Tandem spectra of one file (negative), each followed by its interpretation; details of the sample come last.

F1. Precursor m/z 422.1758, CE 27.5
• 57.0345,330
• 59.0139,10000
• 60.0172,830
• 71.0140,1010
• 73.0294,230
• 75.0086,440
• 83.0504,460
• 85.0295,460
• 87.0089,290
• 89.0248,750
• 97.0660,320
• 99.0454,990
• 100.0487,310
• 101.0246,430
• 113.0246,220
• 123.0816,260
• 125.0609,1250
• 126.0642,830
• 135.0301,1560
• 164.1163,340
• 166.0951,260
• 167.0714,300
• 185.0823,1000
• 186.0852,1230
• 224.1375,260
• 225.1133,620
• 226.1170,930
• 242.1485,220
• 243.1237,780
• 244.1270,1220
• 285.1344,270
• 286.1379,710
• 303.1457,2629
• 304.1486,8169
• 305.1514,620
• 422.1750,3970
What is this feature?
Fragments with one fitting formula: 125.0609 C7H9O2-, 99.0454 C5H7O2-, 89.0248 C3H5O3-, 71.0140 C3H3O2-, 59.0139 C2H3O2-.

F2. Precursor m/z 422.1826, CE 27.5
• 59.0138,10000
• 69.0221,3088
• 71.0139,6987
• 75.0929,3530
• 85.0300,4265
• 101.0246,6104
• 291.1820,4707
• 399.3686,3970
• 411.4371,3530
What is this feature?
Tentative composition C21H28NO8-. Estimated probability 0.78.
Fragment ions: 59.0138 C2H3O2- | 71.0139 C3H3O2- | 85.0300 C4H5O2- | 101.0246 C4H5O3-

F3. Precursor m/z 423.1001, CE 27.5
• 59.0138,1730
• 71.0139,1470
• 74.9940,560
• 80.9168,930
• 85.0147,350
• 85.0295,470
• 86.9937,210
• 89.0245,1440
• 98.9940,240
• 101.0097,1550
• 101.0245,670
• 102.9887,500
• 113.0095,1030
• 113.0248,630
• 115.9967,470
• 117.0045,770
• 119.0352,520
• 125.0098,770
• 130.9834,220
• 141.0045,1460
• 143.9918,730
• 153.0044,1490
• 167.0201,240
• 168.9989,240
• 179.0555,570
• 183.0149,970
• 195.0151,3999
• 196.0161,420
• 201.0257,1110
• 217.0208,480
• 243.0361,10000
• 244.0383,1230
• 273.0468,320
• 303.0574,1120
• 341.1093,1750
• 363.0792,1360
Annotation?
Losses from the precursor: C2H4O2 to 363.0792, C6H12O6 to 243.0361. Fragments with one fitting formula: 119.0352 C4H7O4-, 113.0248 C5H5O3-, 101.0245 C4H5O3-, 89.0245 C3H5O3-, 71.0139 C3H3O2-, 59.0138 C2H3O2-.

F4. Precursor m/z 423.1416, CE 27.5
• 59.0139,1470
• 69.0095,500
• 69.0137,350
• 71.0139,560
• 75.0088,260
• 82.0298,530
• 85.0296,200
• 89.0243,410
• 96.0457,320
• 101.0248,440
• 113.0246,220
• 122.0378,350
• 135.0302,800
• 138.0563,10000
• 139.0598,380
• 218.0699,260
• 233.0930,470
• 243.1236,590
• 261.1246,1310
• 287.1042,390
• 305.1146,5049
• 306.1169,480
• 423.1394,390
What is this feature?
Tentative formulas, best first: C19H23N2O9- 0.49. Fragments with one fitting formula: 138.0563 C7H8NO2-, 82.0298 C4H4NO-, 71.0139 C3H3O2-, 59.0139 C2H3O2-.

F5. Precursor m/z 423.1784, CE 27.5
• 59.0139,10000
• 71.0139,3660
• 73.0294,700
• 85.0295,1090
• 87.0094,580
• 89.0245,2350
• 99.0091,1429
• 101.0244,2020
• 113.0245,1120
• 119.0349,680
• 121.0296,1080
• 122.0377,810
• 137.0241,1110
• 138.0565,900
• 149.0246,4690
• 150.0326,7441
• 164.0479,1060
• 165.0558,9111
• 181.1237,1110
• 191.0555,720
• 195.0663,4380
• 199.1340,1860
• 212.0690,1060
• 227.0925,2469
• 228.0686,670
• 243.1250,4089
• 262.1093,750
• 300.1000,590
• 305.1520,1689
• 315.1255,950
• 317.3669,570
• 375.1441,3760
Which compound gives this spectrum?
Tentative formulas, best first: C20H27N2O8- 0.17. Fragments with one fitting formula: 138.0565 C7H8NO2-, 113.0245 C5H5O3-, 101.0244 C4H5O3-, 99.0091 C4H3O3-, 89.0245 C3H5O3-, 87.0094 C3H3O3-, 85.0295 C4H5O2-, 73.0294 C3H5O2-, 71.0139 C3H3O2-, 59.0139 C2H3O2-. Often a marker: 89.0245 (lactate); isomers are possible.

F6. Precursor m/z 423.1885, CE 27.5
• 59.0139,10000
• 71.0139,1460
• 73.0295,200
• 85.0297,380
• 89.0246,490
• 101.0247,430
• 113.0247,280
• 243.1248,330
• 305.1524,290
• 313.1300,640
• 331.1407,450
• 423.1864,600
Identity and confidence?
Tentative composition C18H31O11-. Estimated probability 0.70.
Fragment ions: 59.0139 C2H3O2- | 71.0139 C3H3O2- | 89.0246 C3H5O3- | 101.0247 C4H5O3- | 313.1300 C15H21O7- | 331.1407 C15H23O8- | 423.1864 C18H31O11- precursor

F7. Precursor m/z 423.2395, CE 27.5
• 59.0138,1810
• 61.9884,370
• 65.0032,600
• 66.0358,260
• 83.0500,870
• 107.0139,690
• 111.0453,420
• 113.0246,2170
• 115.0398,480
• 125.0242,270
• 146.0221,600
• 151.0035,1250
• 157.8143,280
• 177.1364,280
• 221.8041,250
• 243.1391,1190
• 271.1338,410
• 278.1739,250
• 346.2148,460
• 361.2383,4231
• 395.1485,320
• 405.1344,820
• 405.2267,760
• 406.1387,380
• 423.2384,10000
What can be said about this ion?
Tentative composition C23H35O7-. Estimated probability 0.81.
Fragment ions: 59.0138 C2H3O2- | 65.0032 C4HO- | 83.0500 C5H7O- | 111.0453 C6H7O2- | 113.0246 C5H5O3- | 115.0398 C5H7O3- | 125.0242 C6H5O3- | 243.1391 C16H19O2- | 346.2148 C21H30O4-• | 361.2383 C22H33O4- | 423.2384 C23H35O7- precursor

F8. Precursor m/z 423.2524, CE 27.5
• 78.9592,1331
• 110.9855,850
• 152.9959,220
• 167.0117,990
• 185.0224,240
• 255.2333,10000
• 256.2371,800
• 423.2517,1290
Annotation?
Tentatively CCCCCCCCCCCCCCCC(=O)OCC(O)COP(=O)(O)OC or a related isomer (C20H41O7P, [M-H]-). Likely class: Glycerophospholipids. Estimated probability 0.56.
Ranked candidates for C20H41O7P [M-H]-: 0.56 CCCCCCCCCCCCCCCC(=O)OCC(O)COP(=O)(O)OC | 0.04 CCCCCCCCCCCCCCCC(=O)OC(CO)COP(=O)(O)OC (in silico) | 0.04 (2-methoxy-3-phosphonooxypropyl) hexadecanoate, CCCCCCCCCCCCCCCC(=O)OCC(COP(=O)(O)O)OC | 0.36 none of these
Fragment ions: 78.9592 O3P- | 110.9855 CH4O4P- | 167.0117 C4H8O5P- | 255.2333 C16H31O2- | 423.2517 C20H40O7P- precursor

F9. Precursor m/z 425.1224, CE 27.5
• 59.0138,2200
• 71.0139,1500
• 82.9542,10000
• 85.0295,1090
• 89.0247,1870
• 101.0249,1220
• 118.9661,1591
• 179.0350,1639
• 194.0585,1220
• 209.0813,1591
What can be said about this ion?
Fragments with one fitting formula: 101.0249 C4H5O3-, 89.0247 C3H5O3-, 85.0295 C4H5O2-, 71.0139 C3H3O2-, 59.0138 C2H3O2-. Often a marker: 89.0247 (lactate); isomers are possible.

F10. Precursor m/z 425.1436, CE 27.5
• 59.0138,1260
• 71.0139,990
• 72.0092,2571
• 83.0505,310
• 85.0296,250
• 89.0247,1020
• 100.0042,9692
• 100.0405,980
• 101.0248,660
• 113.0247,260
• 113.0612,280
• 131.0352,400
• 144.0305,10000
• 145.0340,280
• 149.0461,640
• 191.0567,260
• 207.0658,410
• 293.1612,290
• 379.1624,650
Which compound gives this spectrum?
Tentative formulas, best first: C14H26N4O9P- 0.09. Fragments with one fitting formula: 149.0461 C5H9O5-, 144.0305 C5H6NO4-, 101.0248 C4H5O3-, 100.0405 C4H6NO2-, 100.0042 C3H2NO3-, 89.0247 C3H5O3-, 72.0092 C2H2NO2-, 71.0139 C3H3O2-, 59.0138 C2H3O2-.

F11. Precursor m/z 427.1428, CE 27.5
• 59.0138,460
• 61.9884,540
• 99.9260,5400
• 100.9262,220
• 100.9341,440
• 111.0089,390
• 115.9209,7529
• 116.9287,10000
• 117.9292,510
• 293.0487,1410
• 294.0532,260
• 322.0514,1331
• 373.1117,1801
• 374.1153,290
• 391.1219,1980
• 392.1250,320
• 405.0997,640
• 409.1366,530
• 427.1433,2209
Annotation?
Losses from the precursor: 2 H2O to 391.1219, 3 H2O to 373.1117.

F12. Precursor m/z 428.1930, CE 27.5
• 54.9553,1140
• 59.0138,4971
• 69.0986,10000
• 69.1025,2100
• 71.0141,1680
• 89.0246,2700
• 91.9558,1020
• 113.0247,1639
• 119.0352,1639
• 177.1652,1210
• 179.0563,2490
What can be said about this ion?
Fragments with one fitting formula: 119.0352 C4H7O4-, 113.0247 C5H5O3-, 89.0246 C3H5O3-, 71.0141 C3H3O2-, 59.0138 C2H3O2-. Often a marker: 113.0247 (hexuronic acid or hexose fragment), 89.0246 (lactate); isomers are possible.

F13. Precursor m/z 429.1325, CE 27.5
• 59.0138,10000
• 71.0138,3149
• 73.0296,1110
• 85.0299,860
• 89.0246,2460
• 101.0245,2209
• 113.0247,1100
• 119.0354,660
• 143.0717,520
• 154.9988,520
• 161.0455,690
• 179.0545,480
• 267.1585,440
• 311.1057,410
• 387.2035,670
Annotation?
Tentative formulas, best first: C19H26O9P- 0.72; C20H26ClO8- 0.14. The first would be C19H27O9P as [M-H]-. Assuming C19H26O9P-: peaks explained: 311.1057 C15H20O5P-, 161.0455 C6H9O5-, 143.0717 C7H11O3-, 119.0354 C4H7O4-, 113.0247 C5H5O3-, 101.0245 C4H5O3-, 89.0246 C3H5O3-, 85.0299 C4H5O2-, 73.0296 C3H5O2-, 71.0138 C3H3O2-, 59.0138 C2H3O2-.

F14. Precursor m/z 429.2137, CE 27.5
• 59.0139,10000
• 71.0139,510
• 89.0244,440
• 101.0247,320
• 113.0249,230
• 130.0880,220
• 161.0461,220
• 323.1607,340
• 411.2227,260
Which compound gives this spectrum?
C21H33O9-; most likely C21H34O9 as [M-H]-. No structure assigned. Estimated probability 0.73.
Fragment ions: 59.0139 C2H3O2- | 71.0139 C3H3O2- | 89.0244 C3H5O3-

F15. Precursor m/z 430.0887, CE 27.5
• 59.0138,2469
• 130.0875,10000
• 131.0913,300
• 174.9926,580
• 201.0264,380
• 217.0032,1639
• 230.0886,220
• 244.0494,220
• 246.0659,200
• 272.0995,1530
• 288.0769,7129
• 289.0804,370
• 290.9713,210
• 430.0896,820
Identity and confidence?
Fragments with one fitting formula: 130.0875 C6H12NO2-, 59.0138 C2H3O2-.

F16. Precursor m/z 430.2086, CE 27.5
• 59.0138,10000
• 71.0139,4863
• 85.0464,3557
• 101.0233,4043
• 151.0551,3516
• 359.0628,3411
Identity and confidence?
Tentative composition C20H32NO9-. Estimated probability 0.51.
Ranked candidates for C20H33NO9 [M-H]-: 0.20 CCCCCCOC1OC(COC(C)=O)C(OC(C)=O)C(OC(C)=O)C1NC(C)=O | 0.80 none of these
Fragment ions: 59.0138 C2H3O2- | 71.0139 C3H3O2- | 151.0551 C12H7-

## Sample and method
Study organism: Platycodon grandiflorus
Instrument: Q Exactive
Title: Reference metabolome of Platycodon grandiflorus, several tissues, redundant spectra removed
